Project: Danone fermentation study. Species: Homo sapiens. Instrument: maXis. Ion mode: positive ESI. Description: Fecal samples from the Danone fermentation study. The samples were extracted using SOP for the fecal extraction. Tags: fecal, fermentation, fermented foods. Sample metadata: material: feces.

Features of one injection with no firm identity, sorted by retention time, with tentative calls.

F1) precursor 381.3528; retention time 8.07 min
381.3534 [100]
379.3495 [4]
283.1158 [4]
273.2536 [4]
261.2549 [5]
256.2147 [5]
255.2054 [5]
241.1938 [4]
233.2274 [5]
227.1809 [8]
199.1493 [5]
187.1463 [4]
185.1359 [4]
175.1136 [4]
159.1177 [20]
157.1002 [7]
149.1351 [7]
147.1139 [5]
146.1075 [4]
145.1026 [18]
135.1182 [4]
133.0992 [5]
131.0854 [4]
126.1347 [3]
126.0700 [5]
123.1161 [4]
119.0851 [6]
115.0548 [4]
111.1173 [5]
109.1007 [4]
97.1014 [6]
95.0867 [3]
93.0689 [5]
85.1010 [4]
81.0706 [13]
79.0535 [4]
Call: Ion formula probably C28H45+. This scan alone may not settle the call.

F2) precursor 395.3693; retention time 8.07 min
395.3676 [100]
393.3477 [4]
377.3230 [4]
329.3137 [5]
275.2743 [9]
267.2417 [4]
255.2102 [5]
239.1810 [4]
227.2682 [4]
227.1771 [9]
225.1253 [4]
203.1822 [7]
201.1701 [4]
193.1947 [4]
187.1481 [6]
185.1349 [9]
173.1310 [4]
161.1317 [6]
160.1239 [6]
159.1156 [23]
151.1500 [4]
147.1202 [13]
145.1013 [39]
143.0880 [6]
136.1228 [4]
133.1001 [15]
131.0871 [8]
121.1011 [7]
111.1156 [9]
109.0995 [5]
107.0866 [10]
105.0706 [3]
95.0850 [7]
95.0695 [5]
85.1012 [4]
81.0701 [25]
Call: Ion formula probably C29H47+. This scan alone may not settle the call.
Candidates, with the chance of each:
Ikshusterol, CCC(CCC(C)C1CCC2C3C(O)C=C4CC(O)CCC4(C)C3CCC12C)C(C)C as [M+H-2H2O]+: 0.23
Stigmast-4-ene-3,6-diol, CCC(CCC(C)C1CCC2C3CC(O)C4=CC(O)CCC4(C)C3CCC12C)C(C)C as [M+H-2H2O]+: 0.04
CCC(C=CC(C)C1CCC2C3CC=C4CC=CCC4(C)C3CCC12C)C(C)C as [M+H]+: 0.03
not listed: 0.70
Peak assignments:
395.3676 = C29H47+ (precursor)
275.2743 = C20H35+
255.2102 = C19H27+
193.1947 = C14H25+
187.1481 = C14H19+
161.1317 = C12H17+
160.1239 = C12H16+•
145.1013 = C11H13+
133.1001 = C10H13+
121.1011 = C9H13+
105.0706 = C8H9+
95.0850 = C7H11+
85.1012 = C6H13+
81.0701 = C6H9+

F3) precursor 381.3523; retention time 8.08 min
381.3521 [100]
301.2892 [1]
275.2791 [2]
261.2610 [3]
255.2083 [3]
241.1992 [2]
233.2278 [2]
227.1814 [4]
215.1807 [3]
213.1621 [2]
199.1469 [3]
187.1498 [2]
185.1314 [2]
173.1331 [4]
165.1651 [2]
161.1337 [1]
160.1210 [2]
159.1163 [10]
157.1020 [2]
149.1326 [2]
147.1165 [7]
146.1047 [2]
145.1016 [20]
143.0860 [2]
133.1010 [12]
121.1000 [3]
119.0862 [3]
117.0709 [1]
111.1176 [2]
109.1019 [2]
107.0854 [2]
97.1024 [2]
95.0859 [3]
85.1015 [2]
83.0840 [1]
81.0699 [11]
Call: Ion formula probably C28H45+.
Peak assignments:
381.3521 = C28H45+ (precursor)
301.2892 = C22H37+ (C6H8 lost)
199.1469 = C15H19+
185.1314 = C14H17+
173.1331 = C13H17+
159.1163 = C12H15+
149.1326 = C11H17+
147.1165 = C11H15+
145.1016 = C11H13+
143.0860 = C11H11+
133.1010 = C10H13+
121.1000 = C9H13+
119.0862 = C9H11+
111.1176 = C8H15+
109.1019 = C8H13+
107.0854 = C8H11+
95.0859 = C7H11+
85.1015 = C6H13+
81.0699 = C6H9+

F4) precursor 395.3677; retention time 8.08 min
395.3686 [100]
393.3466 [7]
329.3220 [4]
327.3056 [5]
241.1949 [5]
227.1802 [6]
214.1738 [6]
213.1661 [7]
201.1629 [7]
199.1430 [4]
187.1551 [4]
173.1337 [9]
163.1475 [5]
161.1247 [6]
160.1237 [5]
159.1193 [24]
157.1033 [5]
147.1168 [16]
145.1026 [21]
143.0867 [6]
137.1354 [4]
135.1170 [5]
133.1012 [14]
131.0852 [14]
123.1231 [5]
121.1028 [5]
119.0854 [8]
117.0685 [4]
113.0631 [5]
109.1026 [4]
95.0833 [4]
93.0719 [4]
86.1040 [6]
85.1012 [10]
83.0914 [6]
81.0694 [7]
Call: Ion formula probably C29H47+. This scan alone may not settle the call.

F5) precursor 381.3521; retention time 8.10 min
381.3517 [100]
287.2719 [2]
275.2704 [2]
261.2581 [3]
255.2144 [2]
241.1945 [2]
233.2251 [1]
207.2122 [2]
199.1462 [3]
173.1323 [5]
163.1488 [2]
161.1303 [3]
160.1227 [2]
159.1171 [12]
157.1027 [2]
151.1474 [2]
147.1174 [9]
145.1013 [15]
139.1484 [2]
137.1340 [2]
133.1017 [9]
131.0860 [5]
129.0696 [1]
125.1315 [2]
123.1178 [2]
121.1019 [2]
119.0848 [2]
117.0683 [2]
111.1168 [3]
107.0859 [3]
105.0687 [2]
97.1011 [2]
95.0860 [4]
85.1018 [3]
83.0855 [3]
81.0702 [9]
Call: Ion C28H45+, likely [M+H-2H2O]+ of C28H48O2; structure open.
Candidates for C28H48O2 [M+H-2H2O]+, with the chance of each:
CC(C)C(C)CCC(C)C1CCC2C3C(O)C=C4CC(O)CCC4(C)C3CCC12C: 0.10
not listed: 0.90
Peak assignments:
381.3517 = C28H45+ (precursor)
287.2719 = C21H35+ (C7H10 lost)
261.2581 = C19H33+
241.1945 = C18H25+
233.2251 = C17H29+
173.1323 = C13H17+
163.1488 = C12H19+
159.1171 = C12H15+
151.1474 = C11H19+
147.1174 = C11H15+
145.1013 = C11H13+
139.1484 = C10H19+
133.1017 = C10H13+
131.0860 = C10H11+
129.0696 = C10H9+
125.1315 = C9H17+
121.1019 = C9H13+
119.0848 = C9H11+
111.1168 = C8H15+
107.0859 = C8H11+
97.1011 = C7H13+
95.0860 = C7H11+
85.1018 = C6H13+
83.0855 = C6H11+
81.0702 = C6H9+

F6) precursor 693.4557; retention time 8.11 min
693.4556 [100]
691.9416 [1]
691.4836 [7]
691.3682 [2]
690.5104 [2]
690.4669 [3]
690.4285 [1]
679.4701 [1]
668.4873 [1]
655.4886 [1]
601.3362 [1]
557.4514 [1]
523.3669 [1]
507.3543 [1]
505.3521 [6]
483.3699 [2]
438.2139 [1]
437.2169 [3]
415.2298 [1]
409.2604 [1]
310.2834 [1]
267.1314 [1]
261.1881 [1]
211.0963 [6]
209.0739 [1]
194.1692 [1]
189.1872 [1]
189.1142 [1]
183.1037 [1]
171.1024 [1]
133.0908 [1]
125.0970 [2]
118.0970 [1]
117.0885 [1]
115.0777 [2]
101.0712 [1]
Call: Ion formula C37H66NaO10+; adduct and structure open. This scan alone may not settle the call.

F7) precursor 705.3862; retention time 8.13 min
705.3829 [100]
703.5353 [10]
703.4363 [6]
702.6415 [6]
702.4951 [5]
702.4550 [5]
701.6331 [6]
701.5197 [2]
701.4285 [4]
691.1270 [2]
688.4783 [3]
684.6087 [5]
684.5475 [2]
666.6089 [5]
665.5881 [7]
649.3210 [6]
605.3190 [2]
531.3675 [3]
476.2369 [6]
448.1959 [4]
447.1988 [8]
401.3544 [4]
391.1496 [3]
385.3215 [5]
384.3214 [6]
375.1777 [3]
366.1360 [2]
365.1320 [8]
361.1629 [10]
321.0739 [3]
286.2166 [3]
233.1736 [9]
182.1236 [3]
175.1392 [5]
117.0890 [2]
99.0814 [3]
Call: Ion formula probably C36H58NaO12+. This scan alone may not settle the call.

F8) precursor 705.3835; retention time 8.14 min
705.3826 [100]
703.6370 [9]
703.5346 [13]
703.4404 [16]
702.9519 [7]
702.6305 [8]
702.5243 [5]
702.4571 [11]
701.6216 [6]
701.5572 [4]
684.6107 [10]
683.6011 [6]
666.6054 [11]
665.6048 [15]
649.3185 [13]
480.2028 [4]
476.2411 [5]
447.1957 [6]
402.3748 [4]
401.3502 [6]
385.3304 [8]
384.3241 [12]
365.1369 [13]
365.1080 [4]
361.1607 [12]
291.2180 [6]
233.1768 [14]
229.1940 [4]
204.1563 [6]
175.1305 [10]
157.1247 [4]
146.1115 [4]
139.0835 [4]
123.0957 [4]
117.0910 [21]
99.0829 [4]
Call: Ion formula probably C36H58NaO12+. This scan alone may not settle the call.

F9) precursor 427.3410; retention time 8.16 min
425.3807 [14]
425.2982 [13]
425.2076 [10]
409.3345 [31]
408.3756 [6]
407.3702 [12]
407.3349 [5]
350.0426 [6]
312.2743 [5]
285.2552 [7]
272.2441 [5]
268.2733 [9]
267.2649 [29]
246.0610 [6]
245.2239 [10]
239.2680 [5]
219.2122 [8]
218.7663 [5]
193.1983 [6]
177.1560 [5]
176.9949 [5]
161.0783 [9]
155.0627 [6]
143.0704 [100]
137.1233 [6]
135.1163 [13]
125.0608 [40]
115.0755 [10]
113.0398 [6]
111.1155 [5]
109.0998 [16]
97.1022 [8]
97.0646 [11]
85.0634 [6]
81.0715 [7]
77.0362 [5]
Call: Ion formula probably C25H47O5+.

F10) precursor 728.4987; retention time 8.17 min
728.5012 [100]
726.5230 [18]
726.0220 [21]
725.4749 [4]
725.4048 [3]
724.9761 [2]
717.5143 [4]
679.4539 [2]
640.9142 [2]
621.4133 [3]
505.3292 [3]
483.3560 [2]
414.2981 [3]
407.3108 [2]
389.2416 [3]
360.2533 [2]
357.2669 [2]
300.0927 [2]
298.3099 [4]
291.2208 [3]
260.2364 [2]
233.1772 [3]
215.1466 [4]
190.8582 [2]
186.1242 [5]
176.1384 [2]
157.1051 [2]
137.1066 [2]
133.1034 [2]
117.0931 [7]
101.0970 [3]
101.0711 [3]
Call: Small ions: 137.1066 C8H13N2+, 101.0711 C4H9N2O+. No confident formula. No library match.

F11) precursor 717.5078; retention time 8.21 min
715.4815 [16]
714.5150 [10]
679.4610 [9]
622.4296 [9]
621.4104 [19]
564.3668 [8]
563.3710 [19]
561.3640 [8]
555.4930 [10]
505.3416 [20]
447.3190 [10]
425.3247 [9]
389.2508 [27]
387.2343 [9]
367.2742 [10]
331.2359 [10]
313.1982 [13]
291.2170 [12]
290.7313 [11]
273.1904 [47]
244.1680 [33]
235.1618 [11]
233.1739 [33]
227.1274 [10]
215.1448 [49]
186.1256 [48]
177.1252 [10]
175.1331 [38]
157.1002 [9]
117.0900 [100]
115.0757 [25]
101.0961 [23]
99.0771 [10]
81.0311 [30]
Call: Small ions: 157.1002 C12H13+, 115.0757 C6H11O2+, 101.0961 C6H13O+. No confident formula. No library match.

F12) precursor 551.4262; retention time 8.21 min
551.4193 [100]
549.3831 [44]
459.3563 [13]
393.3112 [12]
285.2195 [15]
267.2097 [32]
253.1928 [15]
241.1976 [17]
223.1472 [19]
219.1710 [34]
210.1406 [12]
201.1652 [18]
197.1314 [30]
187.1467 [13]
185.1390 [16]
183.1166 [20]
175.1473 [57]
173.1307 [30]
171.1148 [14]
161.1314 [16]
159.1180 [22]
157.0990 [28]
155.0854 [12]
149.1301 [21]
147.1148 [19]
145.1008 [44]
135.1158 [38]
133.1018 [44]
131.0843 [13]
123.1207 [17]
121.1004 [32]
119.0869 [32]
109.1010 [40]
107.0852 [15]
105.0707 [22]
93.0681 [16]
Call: Small ions: 161.1314 C12H17+, 155.0854 C12H11+, 145.1008 C11H13+, 135.1158 C10H15+, 133.1018 C10H13+, 121.1004 C9H13+, 109.1010 C8H13+, 107.0852 C8H11+. No confident formula. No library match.

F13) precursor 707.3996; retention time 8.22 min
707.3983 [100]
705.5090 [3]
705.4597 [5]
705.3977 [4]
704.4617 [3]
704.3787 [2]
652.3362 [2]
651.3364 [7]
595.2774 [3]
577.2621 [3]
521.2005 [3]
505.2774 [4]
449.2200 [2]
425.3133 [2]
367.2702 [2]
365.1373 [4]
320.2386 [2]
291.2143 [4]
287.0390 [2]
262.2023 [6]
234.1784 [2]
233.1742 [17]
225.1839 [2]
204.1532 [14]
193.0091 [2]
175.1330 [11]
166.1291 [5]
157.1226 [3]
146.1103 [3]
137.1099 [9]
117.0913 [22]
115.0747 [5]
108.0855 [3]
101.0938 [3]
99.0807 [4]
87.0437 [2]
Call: Precursor loses C4H8 to 651.3364. Small ions: 157.1226 C9H17O2+, 117.0913 C6H13O2+, 99.0807 C6H11O+, 87.0437 C4H7O2+. No confident formula. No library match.

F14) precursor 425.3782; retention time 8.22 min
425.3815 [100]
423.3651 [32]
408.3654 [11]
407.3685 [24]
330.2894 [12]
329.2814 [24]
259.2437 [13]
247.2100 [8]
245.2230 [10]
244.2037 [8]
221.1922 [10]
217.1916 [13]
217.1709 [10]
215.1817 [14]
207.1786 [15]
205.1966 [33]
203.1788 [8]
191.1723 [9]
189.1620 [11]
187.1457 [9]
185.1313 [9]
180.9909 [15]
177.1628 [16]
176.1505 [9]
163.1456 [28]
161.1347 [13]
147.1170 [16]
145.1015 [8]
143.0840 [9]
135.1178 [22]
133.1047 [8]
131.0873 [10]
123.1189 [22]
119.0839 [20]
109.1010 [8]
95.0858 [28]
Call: Precursor loses H2O to 407.3685. Small ions: 147.1170 C11H15+, 145.1015 C11H13+, 109.1010 C8H13+, 95.0858 C7H11+. No confident formula. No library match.

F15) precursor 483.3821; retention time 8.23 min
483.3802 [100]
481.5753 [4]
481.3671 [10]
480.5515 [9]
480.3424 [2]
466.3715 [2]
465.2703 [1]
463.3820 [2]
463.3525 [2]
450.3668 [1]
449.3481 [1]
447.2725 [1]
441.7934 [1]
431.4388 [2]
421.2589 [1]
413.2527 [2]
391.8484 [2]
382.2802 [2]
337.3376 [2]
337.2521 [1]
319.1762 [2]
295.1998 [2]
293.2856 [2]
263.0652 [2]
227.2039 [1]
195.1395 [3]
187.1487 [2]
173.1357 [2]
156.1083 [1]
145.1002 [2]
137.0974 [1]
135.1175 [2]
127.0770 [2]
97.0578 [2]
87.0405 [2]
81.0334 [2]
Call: Ion formula probably C32H51O3+. This scan alone may not settle the call.

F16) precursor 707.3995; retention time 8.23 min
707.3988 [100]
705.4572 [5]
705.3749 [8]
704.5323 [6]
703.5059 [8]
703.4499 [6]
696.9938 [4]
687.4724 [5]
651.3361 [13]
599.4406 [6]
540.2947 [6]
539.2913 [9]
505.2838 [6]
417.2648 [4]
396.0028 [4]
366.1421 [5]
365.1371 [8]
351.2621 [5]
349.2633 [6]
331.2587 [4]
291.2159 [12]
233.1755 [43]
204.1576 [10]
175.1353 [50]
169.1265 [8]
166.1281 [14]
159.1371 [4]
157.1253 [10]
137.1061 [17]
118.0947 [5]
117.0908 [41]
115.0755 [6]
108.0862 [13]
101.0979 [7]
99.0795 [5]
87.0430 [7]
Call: Precursor loses C4H8 to 651.3361. Small ions: 115.0755 C6H11O2+. No confident formula. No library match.
